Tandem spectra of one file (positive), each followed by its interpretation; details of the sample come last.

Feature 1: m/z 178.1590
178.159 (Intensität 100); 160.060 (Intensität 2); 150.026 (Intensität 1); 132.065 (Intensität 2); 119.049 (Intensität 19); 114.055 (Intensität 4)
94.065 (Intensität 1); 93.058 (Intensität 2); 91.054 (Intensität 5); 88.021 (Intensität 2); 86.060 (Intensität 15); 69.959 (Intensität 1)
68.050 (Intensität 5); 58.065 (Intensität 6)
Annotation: Ion C12H20N+, likely [M+H]+ of C12H19N; structure open.

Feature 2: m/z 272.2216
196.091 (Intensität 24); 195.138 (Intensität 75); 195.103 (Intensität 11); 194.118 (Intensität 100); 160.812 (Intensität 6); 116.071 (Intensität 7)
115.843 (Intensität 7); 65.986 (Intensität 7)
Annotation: The ion is C15H30NO3+. Some main peaks are unassigned, so the spectrum may be mixed.

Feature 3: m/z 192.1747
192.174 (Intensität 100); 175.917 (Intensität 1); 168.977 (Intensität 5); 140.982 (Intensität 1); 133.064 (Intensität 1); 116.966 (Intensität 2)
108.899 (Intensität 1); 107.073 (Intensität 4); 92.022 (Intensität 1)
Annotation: Best ion formula, uncertain: C13H22N+.

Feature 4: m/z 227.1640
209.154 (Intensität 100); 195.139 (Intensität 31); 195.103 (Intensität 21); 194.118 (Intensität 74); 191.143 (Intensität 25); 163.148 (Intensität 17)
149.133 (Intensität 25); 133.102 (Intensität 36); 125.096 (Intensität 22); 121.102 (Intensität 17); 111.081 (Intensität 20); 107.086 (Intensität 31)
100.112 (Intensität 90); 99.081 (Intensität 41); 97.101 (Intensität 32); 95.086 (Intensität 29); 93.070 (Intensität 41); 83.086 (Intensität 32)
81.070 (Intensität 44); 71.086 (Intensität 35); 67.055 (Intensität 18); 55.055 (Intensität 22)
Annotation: Ion C13H23O3+, likely [M+H]+ of C13H22O3; structure open. (p = 0.82).
Assigned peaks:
  209.154: C13H21O2+
  195.139: C12H19O2+
  191.143: C13H19O+
  163.148: C12H19+
  149.133: C11H17+
  133.102: C10H13+
  125.096: C8H13O+
  121.102: C9H13+
  111.081: C7H11O+
  107.086: C8H11+
  99.081: C6H11O+
  97.101: C7H13+
  95.086: C7H11+
  93.070: C7H9+
  83.086: C6H11+
  81.070: C6H9+
  71.086: C5H11+
  67.055: C5H7+
  55.055: C4H7+

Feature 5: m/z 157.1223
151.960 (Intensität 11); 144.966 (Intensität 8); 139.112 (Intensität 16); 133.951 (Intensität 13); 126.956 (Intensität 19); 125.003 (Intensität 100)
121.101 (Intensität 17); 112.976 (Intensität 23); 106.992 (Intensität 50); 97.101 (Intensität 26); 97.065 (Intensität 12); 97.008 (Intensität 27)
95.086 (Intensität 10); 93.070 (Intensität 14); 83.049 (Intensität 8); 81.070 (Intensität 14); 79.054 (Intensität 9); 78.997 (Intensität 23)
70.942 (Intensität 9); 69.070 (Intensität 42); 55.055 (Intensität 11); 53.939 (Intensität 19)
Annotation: Ion C9H17O2+, likely [M+H]+ of C9H16O2; structure open. Some main peaks are unassigned, so the spectrum may be mixed.

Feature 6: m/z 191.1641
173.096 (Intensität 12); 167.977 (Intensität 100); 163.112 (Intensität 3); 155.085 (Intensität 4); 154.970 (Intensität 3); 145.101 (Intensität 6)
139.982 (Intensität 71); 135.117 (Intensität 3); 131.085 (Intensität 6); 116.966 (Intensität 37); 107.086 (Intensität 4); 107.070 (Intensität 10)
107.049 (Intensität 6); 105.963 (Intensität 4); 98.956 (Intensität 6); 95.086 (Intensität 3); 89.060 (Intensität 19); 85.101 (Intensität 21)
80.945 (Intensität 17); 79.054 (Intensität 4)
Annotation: Reads as inorganic or metal-containing ion. (p = 0.80).

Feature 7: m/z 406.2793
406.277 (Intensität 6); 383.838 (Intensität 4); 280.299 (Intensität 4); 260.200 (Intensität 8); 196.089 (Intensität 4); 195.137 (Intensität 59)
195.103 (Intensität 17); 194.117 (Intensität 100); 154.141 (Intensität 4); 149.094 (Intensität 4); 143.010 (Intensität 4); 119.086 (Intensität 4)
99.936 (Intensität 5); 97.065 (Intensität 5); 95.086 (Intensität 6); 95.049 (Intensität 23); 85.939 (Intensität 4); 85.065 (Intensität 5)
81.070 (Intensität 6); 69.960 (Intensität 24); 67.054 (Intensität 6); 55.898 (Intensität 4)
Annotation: Low-mass fragments fit 97.065 C6H9O+, 95.086 C7H11+, 81.070 C6H9+, 67.054 C5H7+.

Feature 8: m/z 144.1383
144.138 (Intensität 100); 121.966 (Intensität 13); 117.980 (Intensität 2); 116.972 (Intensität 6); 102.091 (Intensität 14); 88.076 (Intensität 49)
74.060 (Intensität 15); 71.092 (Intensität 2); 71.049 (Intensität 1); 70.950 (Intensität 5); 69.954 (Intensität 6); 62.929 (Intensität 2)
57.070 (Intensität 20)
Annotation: Ion C8H18NO+, likely [M+H]+ of C8H17NO; structure open. (p = 0.85).
Assigned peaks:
  144.138: precursor
  102.091: C5H12NO+
  88.076: C4H10NO+
  74.060: C3H8NO+
  57.070: C4H9+
